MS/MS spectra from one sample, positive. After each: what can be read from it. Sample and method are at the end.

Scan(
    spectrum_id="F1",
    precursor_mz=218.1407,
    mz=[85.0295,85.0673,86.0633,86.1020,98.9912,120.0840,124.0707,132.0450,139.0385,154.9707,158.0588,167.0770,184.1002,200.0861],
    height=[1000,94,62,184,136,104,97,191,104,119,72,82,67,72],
    annotation=["C4H5O2+","","","","","","","","","","","","",""]
)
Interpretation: Ion formula C10H20NO4+; adduct and structure open. This scan alone may not settle the call. Retention time: 0.6 min.

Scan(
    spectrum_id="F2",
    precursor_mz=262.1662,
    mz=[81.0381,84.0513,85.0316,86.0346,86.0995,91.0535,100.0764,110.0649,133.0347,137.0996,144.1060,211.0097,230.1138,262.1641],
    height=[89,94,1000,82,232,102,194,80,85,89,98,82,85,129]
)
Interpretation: Ion formula probably C12H24NO5+. Much of the strong signal is not assigned to this ion. Retention time: 0.6 min.

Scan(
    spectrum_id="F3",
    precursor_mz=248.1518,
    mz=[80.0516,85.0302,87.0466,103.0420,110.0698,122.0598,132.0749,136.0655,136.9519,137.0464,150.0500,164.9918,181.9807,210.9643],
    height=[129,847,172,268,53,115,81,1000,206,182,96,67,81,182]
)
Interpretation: Ion formula C11H22NO5+; adduct and structure open. This scan alone may not settle the call. Much of the strong signal is not assigned to this ion. Retention time: 0.7 min.

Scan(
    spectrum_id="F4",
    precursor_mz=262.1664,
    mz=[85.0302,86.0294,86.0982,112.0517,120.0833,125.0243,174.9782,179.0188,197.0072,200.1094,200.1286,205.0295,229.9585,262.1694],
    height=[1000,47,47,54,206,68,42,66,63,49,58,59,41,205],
    annotation=["C4H5O2+","","C5H12N+","","","C6H5O3+","","","","","C10H18NO3+ loss of C2H6O2","","",""]
)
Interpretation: Ion formula probably C12H24NO5+. This scan alone may not settle the call. Retention time: 0.7 min.

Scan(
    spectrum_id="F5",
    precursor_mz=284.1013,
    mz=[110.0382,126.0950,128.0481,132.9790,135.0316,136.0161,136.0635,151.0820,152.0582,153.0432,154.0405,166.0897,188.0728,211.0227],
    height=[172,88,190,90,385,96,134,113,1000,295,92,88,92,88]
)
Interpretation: Tentatively Guanosine, Nc1nc2c(ncn2C2OC(CO)C(O)C2O)c(=O)[nH]1 or a related isomer (C10H13N5O5, [M+H]+). Class: Purine nucleosides. Retention time: 0.8 min.
Chance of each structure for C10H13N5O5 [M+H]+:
  22% Guanosine, Nc1nc2c(ncn2C2OC(CO)C(O)C2O)c(=O)[nH]1
  4% 7-beta-Ribofuranosylguanine, Nc1nc2ncn(C3OC(CO)C(O)C3O)c2c(=O)[nH]1
  3% Nc1nc2c(ncn2C2(O)C(O)COC2CO)c(=O)[nH]1
  71% none of these

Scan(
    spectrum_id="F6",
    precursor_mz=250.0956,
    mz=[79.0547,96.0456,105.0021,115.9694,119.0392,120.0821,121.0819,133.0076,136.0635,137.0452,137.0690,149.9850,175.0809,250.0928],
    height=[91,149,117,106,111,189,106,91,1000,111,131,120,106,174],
    annotation=["C6H7+","C5H6NO+","","","","C8H10N+","","","","C5H5N4O+","","","","C10H12N5O3+ (precursor)"]
)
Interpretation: Ion C10H12N5O3+, likely [M+H]+ of C10H11N5O3; structure open. This scan alone may not settle the call. Retention time: 0.8 min.

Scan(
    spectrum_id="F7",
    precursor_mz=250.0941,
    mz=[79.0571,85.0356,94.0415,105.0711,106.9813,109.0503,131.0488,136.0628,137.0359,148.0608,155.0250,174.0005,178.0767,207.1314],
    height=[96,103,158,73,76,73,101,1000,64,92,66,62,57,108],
    annotation=["","","","","","C4H5N4+","","C5H6N5+","C6H5N2O2+","C6H6N5+","","","",""]
)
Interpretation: Ion C10H12N5O3+, likely [M+H]+ of C10H11N5O3; structure open. This scan alone may not settle the call. Retention time: 0.8 min.

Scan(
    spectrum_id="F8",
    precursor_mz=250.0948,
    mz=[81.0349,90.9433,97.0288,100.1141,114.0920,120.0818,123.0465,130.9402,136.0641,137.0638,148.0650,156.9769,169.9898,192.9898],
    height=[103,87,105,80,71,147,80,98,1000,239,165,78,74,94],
    annotation=["C5H5O+","","C5H5O2+","","","C8H10N+","","","","","","","",""]
)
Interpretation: Ion formula probably C10H12N5O3+. Retention time: 0.8 min.

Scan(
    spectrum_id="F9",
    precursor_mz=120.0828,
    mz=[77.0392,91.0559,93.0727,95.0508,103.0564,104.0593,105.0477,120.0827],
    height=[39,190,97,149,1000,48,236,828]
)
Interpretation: Mass differences fit NH3 to 103.0564. Retention time: 0.8 min.

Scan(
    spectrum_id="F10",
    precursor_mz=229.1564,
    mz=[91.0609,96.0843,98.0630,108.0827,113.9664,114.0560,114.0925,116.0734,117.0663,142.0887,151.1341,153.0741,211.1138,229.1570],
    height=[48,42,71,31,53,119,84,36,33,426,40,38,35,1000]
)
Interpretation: Ion formula C11H21N2O3+; adduct and structure open. This scan alone may not settle the call. Retention time: 0.9 min.

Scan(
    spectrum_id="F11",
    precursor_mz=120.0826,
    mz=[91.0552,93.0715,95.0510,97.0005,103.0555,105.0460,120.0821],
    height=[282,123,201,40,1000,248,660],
    annotation=["C7H7+ loss of CH3N","C7H9+ loss of HCN","","","C8H7+ loss of NH3","","C8H10N+ (precursor)"]
)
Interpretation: Ion formula C8H10N+; adduct and structure open. This scan alone may not settle the call. Retention time: 1.0 min.

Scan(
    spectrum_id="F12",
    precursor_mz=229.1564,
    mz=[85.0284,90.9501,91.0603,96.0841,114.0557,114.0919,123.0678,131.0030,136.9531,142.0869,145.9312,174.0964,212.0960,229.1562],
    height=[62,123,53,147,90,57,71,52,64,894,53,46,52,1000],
    annotation=["C4H5O2+","","","","C5H8NO2+","C6H12NO+","","","","C7H12NO2+ loss of C4H9NO","","","","C11H21N2O3+ (precursor)"]
)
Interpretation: Tentatively Tmap, CC(C(=O)N1CCCC1C(=O)[O-])[N+](C)(C)C (C11H21N2O3, [M]+). This scan alone may not settle the call. Retention time: 1.0 min.
Chance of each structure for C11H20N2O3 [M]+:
  63% Tmap, CC(C(=O)N1CCCC1C(=O)[O-])[N+](C)(C)C
  37% none of these

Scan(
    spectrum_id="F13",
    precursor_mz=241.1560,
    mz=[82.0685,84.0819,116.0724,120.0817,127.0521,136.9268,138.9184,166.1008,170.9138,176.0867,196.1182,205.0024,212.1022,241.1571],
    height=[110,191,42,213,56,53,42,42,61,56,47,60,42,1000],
    annotation=["","C5H10N+","C5H10NO2+","C8H10N+","C5H7N2O2+","","","","","","","","","C12H21N2O3+ (precursor)"]
)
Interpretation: Ion formula probably C12H21N2O3+. This scan alone may not settle the call. Retention time: 1.0 min.

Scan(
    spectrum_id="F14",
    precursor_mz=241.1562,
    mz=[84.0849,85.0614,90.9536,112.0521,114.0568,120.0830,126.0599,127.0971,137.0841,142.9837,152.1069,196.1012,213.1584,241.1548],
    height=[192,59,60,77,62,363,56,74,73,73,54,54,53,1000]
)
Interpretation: Ion formula probably C12H21N2O3+. This scan alone may not settle the call. Retention time: 1.0 min.

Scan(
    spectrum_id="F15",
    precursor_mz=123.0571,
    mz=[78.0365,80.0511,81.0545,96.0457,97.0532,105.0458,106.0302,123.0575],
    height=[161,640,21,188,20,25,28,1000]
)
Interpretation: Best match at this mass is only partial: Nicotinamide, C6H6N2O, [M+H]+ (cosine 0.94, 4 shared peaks). Ranked ion formulas (unconfirmed): C6H7N2O+ (66% of fragment height). If right, neutral C6H6N2O, [M+H]+. If C6H7N2O+: peaks explained: 106.0302 C6H4NO+, 96.0457 C5H6NO+, 80.0511 C5H6N+. Mass differences fit HCN to 96.0457, HNCO to 80.0511, CH3NO to 78.0365. Retention time: 1.0 min.

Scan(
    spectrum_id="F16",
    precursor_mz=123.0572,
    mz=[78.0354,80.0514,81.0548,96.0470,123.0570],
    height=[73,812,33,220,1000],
    annotation=["C5H4N+ loss of CH3NO","C5H6N+ loss of HNCO","","","C6H7N2O+ (precursor)"]
)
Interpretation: Likely Nicotinamide, NC(=O)c1cccnc1 (C6H6N2O, [M+H]+). This scan alone may not settle the call. Retention time: 1.0 min.
Chance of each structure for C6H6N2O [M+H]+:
  77% Nicotinamide, NC(=O)c1cccnc1
  23% none of these

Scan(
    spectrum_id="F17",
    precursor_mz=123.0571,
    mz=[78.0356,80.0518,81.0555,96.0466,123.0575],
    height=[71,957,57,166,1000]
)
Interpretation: Mass differences fit HCN to 96.0466, HNCO to 80.0518. Retention time: 1.1 min.

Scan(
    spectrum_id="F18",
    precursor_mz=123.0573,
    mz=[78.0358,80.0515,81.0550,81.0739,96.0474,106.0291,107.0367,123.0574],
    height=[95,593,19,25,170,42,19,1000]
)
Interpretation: Mass differences fit HNCO to 80.0515, CH3NO to 78.0358. Retention time: 1.1 min.

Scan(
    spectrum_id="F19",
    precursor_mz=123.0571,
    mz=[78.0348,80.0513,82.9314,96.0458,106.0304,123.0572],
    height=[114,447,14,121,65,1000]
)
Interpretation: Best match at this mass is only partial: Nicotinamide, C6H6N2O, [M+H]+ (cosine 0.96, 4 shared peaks). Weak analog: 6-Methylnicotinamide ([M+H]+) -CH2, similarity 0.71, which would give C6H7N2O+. Ranked ion formulas (unconfirmed): C6H7N2O+ (77% of fragment height). If right, neutral C6H6N2O, [M+H]+. If C6H7N2O+: main product ions: 106.0304 C6H4NO+, 96.0458 C5H6NO+, 80.0513 C5H6N+, 78.0348 C5H4N+. Mass differences fit NH3 to 106.0304, HCN to 96.0458, HNCO to 80.0513, CH3NO to 78.0348. Retention time: 1.1 min.

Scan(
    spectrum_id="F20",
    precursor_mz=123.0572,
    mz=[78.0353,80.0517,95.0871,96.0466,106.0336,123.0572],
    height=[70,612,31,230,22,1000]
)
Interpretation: Mass differences fit HCN to 96.0466, HNCO to 80.0517, CH3NO to 78.0353. Retention time: 1.1 min.

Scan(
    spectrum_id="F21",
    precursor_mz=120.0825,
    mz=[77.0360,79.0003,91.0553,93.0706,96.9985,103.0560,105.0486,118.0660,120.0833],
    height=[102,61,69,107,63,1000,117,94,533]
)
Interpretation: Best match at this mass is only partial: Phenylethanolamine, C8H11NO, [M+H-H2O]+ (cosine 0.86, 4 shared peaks). Ranked ion formulas (unconfirmed): C8H10N+ (62% of fragment height). If C8H10N+: main product ions: 103.0560 C8H7+, 93.0706 C7H9+, 91.0553 C7H7+. Mass differences fit NH3 to 103.0560, HCN to 93.0706. Retention time: 1.1 min.

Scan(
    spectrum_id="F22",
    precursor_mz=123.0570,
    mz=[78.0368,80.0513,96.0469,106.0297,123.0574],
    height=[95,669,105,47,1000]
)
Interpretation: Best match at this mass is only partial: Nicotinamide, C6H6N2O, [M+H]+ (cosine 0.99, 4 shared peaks). Ranked ion formulas (unconfirmed): C6H7N2O+ (65% of fragment height). Mass differences fit HCN to 96.0469, HNCO to 80.0513. By mass alone: 80.0513 C5H6N+. Retention time: 1.1 min.

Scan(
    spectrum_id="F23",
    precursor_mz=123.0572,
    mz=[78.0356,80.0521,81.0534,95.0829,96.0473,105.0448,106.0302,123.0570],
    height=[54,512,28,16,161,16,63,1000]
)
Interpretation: Ion formula probably C6H7N2O+. This scan alone may not settle the call. Retention time: 1.3 min.

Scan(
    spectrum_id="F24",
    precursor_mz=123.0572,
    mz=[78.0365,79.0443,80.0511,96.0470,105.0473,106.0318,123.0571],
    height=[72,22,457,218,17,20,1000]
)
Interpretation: Mass differences fit HCN to 96.0470, HNCO to 80.0511, CH3NO to 78.0365. By mass alone: 80.0511 C5H6N+. Retention time: 1.3 min.

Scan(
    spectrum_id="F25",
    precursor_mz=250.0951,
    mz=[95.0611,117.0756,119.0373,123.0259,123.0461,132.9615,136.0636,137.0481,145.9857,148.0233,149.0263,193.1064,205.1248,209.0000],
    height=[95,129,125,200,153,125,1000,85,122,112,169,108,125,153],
    annotation=["C5H7N2+","","","","C7H7O2+","","","","","","","","",""]
)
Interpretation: Ion formula probably C10H12N5O3+. Retention time: 1.3 min.

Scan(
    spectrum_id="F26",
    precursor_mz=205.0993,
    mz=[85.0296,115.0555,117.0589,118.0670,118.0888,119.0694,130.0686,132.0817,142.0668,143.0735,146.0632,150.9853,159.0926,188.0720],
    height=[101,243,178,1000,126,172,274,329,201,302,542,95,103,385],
    annotation=["C4H5O2+","C9H7+ loss of C2H6N2O2","","C8H8N+ loss of C3H5NO2","","","","C9H10N+ loss of C2H3NO2","C10H8N+ loss of CH5NO2","","","","C10H11N2+ loss of CH2O2","C11H10NO2+ loss of NH3"]
)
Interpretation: Tentatively Tryptophan, NC(Cc1c[nH]c2ccccc12)C(=O)O (C11H12N2O2, [M+H]+). Class: Indoles and derivatives. Retention time: 1.3 min.
Chance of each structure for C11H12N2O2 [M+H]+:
  69% Tryptophan, NC(Cc1c[nH]c2ccccc12)C(=O)O
  31% none of these

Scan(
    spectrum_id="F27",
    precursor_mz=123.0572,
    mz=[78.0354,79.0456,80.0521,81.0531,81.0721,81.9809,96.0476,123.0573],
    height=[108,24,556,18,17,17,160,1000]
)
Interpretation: Mass differences fit HNCO to 80.0521, CH3NO to 78.0354. Retention time: 1.4 min.

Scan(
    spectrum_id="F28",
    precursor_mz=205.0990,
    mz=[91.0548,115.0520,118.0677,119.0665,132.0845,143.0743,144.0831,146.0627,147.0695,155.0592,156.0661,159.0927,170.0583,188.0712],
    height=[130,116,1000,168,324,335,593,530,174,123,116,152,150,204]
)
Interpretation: Ion formula C11H13N2O2+; adduct and structure open. This scan alone may not settle the call. Much of the strong signal is not assigned to this ion. Retention time: 1.4 min.

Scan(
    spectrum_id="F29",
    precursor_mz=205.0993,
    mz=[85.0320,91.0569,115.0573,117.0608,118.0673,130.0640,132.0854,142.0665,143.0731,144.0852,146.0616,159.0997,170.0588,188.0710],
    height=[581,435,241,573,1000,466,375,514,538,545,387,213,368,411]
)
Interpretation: Ion C11H13N2O2+, likely [M+H]+ of C11H12N2O2; structure open. Much of the strong signal is not assigned to this ion. Retention time: 1.4 min.

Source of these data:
Species: Mus musculus
Mass spectrometer: maXis
Preparation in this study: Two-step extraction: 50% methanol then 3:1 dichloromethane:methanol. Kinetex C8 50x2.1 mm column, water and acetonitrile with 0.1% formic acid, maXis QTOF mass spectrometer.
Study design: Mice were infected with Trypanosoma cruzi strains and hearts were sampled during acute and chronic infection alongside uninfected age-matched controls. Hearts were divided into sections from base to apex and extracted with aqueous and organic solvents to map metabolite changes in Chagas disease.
This injection: health: acute Trypanosoma cruzi infection (Chagas disease); material: heart tissue
Data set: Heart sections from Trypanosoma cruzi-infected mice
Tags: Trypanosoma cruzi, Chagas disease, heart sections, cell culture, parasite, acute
